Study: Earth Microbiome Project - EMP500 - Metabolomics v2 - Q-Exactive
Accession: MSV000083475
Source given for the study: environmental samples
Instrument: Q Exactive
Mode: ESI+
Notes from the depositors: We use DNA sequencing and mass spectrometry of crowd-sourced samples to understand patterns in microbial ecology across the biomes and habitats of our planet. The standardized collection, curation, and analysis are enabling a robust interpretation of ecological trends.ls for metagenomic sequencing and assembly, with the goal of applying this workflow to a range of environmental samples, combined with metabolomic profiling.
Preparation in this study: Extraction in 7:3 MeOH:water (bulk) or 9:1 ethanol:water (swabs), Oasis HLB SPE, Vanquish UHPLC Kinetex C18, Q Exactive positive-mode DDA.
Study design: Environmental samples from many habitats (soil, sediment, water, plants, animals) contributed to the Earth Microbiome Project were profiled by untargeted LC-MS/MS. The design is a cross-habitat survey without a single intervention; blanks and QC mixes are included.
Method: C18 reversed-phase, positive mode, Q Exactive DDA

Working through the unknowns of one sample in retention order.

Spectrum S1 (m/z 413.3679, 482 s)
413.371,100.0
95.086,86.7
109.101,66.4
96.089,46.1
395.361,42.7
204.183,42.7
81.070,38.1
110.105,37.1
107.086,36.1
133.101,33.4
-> Small ions: 133.101 C10H13+, 109.101 C8H13+, 107.086 C8H11+, 95.086 C7H11+, 81.070 C6H9+.

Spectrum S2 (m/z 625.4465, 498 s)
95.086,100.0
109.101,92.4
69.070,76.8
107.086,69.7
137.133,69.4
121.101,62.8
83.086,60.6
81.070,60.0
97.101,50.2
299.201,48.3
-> Tentative formulas, best first: C39H61O6+ 0.73. Top candidate: [M+H]+ of C39H60O6. If C39H61O6+: fragment formulas: 299.201 C20H27O2+, 137.133 C10H17+, 109.101 C8H13+, 107.086 C8H11+, 97.101 C7H13+, 95.086 C7H11+, 83.086 C6H11+, 81.070 C6H9+, 69.070 C5H9+.

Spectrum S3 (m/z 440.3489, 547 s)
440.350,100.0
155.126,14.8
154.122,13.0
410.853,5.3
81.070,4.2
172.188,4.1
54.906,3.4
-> Ion formula C27H47NNaO2+; adduct and structure open. This ion alone may not settle the call.

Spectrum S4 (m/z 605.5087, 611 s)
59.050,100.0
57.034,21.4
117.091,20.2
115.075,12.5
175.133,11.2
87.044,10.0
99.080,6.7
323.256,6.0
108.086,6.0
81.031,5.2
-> Small ions: 117.091 C6H13O2+, 115.075 C6H11O2+, 99.080 C6H11O+, 87.044 C4H7O2+, 59.050 C3H7O+.

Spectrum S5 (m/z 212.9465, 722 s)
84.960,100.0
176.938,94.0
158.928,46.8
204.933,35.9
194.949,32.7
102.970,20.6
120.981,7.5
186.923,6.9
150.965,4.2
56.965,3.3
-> Reads as inorganic or metal-containing ion.

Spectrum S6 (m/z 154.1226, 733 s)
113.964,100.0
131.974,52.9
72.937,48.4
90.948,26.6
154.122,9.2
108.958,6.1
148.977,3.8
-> Tentative composition C9H16NO+. The call may need more than this one scan. Some main peaks are unassigned, so the spectrum may be mixed.
